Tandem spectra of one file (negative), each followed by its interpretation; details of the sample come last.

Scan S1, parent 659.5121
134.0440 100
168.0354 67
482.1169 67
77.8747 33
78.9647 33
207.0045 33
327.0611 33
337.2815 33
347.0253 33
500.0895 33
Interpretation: Best ion formula, uncertain: C36H72N2O6P-. A better scan would help confirm this. Retention time: 2.8 min.

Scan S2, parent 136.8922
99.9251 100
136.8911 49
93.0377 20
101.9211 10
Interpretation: Likely inorganic or metal-containing ion. Retention time: 2.8 min.

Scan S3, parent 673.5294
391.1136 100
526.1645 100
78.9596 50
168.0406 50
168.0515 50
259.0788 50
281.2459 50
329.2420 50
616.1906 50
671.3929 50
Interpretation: Best ion formula, uncertain: C37H74N2O6P-. Retention time: 2.8 min.

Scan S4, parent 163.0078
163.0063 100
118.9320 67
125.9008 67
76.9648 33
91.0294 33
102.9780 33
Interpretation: Likely inorganic or metal-containing ion. Retention time: 2.8 min.

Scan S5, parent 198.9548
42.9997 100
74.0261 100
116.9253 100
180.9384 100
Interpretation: Likely inorganic or metal-containing ion. A better scan would help confirm this. Retention time: 2.9 min.

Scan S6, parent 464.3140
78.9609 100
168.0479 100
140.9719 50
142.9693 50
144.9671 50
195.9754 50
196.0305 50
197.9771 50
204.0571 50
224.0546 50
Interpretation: Best ion formula, uncertain: C23H47NO6P-. A better scan would help confirm this. The spectrum may be mixed. Retention time: 2.9 min.

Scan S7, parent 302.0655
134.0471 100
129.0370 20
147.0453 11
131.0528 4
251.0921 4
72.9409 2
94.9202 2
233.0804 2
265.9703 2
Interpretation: Tentatively Adenosine, Nc1ncnc2c1ncn2C1OC(CO)C(O)C1O or a related isomer (C10H13N5O4, [M+Cl]-). Another ion of the same compound would help confirm this. Retention time: 2.9 min.

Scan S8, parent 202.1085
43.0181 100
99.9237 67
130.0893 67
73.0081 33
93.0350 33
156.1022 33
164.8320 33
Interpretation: Mass differences fit CH2O2 to 156.1022. Best ion formula, uncertain: C9H16NO4-. Retention time: 2.8 min.

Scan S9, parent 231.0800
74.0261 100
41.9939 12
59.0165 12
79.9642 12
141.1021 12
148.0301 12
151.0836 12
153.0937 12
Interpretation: Likely formula C9H16N2O3S ([M-H]-, ion C9H15N2O3S-). Likely class: Carboxylic acids and derivatives. A better scan would help confirm this. The spectrum may be mixed. Retention time: 2.9 min.
Ranked candidates for C9H16N2O3S [M-H]-: CCCC1NC(C(=O)NCC(=O)O)CS1 (in silico) 7%; CC(C)C1NC(C(=O)NCC(=O)O)CS1 (in silico) 4%; CC1NC(C(=O)NCC(=O)O)C(C)(C)S1 (in silico) 3%; other 86%

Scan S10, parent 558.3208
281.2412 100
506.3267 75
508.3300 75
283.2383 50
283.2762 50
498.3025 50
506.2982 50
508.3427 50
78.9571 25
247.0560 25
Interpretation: Mass differences fit C2H4O2 to 498.3025. Best ion formula, uncertain: C26H52ClNO7P-. What was isolated is the M+2 isotope of that ion. Retention time: 2.9 min.

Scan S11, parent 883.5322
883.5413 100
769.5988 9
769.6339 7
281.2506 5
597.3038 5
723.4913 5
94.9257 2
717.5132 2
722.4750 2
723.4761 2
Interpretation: Best ion formula, uncertain: C47H80O13P-. A better scan would help confirm this. Retention time: 2.9 min.

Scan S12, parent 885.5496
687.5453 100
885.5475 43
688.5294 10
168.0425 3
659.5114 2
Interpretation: Best ion formula, uncertain: C47H82O13P-. A better scan would help confirm this. Retention time: 2.9 min.

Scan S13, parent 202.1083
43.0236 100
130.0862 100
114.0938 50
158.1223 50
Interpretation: The ion is C9H16NO4-. Likely class: Carboxylic acids and derivatives. Retention time: 2.9 min.

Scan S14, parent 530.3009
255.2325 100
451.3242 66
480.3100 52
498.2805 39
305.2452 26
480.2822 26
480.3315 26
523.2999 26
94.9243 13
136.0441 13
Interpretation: The ion is C24H50ClNO7P-. A better scan would help confirm this. The spectrum may be mixed. Retention time: 2.9 min.

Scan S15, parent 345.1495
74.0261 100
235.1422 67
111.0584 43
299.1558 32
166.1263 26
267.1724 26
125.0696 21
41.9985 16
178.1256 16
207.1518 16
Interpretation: Fragments with one fitting formula: 74.0261 C2H4NO2-. Often a marker: 74.0261 (glycinate); isomers are possible. Retention time: 2.9 min.

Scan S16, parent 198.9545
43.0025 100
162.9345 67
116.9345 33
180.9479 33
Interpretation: Likely inorganic or metal-containing ion. Retention time: 2.8 min.

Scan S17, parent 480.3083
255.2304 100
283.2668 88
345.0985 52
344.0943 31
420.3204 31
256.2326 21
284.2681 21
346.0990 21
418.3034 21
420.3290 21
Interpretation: Best ion formula, uncertain: C23H47NO7P-. Retention time: 2.9 min.

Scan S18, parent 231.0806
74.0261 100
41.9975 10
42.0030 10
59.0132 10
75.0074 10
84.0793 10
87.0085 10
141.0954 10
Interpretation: Likely formula C9H16N2O3S ([M-H]-, ion C9H15N2O3S-). Likely class: Carboxylic acids and derivatives. Retention time: 2.8 min.
Ranked candidates for C9H16N2O3S [M-H]-: CCCC1NC(C(=O)NCC(=O)O)CS1 (in silico) 9%; CC(C)C1NC(C(=O)NCC(=O)O)CS1 (in silico) 5%; CC1NC(C(=O)NCC(=O)O)C(C)(C)S1 (in silico) 3%; other 83%

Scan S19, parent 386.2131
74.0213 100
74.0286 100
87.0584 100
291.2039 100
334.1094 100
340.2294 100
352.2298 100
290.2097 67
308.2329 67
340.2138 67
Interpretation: Best ion formula, uncertain: C18H32N3O4S-. A better scan would help confirm this. Much of the strong signal is not assigned to this ion. Retention time: 2.9 min.

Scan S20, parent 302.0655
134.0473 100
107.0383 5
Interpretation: Likely Adenosine, Nc1ncnc2c1ncn2C1OC(CO)C(O)C1O (C10H13N5O4, [M+Cl]-). Retention time: 2.8 min.
Ranked candidates for C10H13N5O4 [M+Cl]-: Adenosine, Nc1ncnc2c1ncn2C1OC(CO)C(O)C1O 82%; other 18%

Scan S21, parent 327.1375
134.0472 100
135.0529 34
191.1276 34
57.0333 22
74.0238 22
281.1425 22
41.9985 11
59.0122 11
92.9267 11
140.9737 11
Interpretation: Fragments with one fitting formula: 74.0238 C2H4NO2-, 57.0333 C3H5O-. Often a marker: 74.0238 (glycinate); isomers are possible. Retention time: 2.8 min.

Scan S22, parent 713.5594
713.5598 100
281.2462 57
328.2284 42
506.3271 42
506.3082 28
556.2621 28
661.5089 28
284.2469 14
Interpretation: Best ion formula, uncertain: C40H78N2O6P-. Another ion of the same compound would help confirm this. The spectrum may be mixed. Retention time: 2.8 min.

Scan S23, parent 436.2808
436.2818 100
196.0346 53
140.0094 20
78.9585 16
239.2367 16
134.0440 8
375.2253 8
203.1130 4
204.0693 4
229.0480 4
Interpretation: Best ion formula, uncertain: C21H43NO6P-. A better scan would help confirm this. Retention time: 2.9 min.

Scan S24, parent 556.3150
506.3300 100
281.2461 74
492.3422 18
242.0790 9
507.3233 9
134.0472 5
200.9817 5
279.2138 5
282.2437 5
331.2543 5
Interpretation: The ion is C26H52ClNO7P-. Retention time: 2.9 min.

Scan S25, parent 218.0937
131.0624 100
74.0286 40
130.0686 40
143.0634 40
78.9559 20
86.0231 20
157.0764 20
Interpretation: Best ion formula, uncertain: C11H12N3O2-. A better scan would help confirm this. Much of the strong signal is not assigned to this ion. Retention time: 2.9 min.

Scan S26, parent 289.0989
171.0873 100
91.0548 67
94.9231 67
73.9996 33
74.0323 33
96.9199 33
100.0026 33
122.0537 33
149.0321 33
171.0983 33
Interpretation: Best ion formula, uncertain: C15H17N2O2S-. Another ion of the same compound would help confirm this. Much of the strong signal is not assigned to this ion. Retention time: 2.8 min.

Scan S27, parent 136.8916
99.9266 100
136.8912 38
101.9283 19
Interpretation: Likely inorganic or metal-containing ion. A better scan would help confirm this. Retention time: 2.8 min.

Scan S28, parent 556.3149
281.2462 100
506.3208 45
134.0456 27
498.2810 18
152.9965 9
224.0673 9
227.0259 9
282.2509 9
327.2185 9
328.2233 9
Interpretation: A weak lead: LPC 18:1, C26H52NO7P, [M+Cl]-. A better scan would help confirm this. Retention time: 2.8 min.

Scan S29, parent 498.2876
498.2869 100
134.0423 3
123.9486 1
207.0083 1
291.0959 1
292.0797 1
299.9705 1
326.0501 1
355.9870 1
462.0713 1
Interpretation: Best ion formula, uncertain: C26H44NO6S-. A better scan would help confirm this. Retention time: 2.9 min.

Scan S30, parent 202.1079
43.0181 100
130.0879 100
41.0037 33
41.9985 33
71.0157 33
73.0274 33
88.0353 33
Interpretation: The ion is C9H16NO4-. Likely class: Carboxylic acids and derivatives. A better scan would help confirm this. Retention time: 2.8 min.

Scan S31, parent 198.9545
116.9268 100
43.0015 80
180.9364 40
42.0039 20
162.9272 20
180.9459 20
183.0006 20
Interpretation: Likely inorganic or metal-containing ion. A better scan would help confirm this. Retention time: 2.9 min.

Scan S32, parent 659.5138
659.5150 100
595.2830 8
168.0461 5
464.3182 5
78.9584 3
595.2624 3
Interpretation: Best ion formula, uncertain: C36H72N2O6P-. Retention time: 2.9 min.

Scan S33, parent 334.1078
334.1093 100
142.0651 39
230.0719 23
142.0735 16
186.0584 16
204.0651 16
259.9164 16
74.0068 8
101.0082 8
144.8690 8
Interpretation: Best ion formula, uncertain: C20H16NO4-. A better scan would help confirm this. Retention time: 2.9 min.

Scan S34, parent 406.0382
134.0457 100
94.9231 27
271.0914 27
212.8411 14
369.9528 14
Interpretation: Formula candidates: C13H16N3O8S2- (score 0.27, explains 55%). Retention time: 2.8 min.

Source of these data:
Organism: Homo sapiens
MS platform: ABI Sciex 6600 TripleTOF
Sample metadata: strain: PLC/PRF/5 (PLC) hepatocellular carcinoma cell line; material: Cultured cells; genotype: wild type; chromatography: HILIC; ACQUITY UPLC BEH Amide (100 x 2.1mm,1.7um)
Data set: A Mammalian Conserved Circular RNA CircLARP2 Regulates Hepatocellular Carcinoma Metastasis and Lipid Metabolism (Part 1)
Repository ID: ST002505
